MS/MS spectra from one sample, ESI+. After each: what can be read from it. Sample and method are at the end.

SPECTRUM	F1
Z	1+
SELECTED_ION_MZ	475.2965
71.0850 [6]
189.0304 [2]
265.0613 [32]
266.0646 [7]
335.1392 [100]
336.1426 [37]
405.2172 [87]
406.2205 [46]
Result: Tentative composition C28H44O4P+. tR 11.2 min.

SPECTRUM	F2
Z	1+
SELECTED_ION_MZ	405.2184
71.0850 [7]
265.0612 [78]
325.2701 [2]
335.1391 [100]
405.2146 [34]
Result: Likely formula C23H33O4P ([M+H]+, ion C23H34O4P+). Likely class: Organic phosphoric acids and derivatives. tR 11.3 min.
Possible structures for C23H33O4P [M+H]+ (probability): CCC(C)(C)c1ccc(OP(=O)(OC)Oc2ccc(C(C)(C)CC)cc2)cc1 (in silico), p=0.17; none of these, p=0.83

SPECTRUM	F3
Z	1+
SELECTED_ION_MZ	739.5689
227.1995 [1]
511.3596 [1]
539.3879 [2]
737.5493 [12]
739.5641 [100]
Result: Fragments: 539.3879 C29H56NaO7+, 511.3596 C27H52NaO7+, 227.1995 C14H27O2+. Tentative composition C41H80NaO9+. tR 11.5 min.

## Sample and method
Source given for the study: environmental samples
MS platform: LTQ Orbitrap Elite
Material: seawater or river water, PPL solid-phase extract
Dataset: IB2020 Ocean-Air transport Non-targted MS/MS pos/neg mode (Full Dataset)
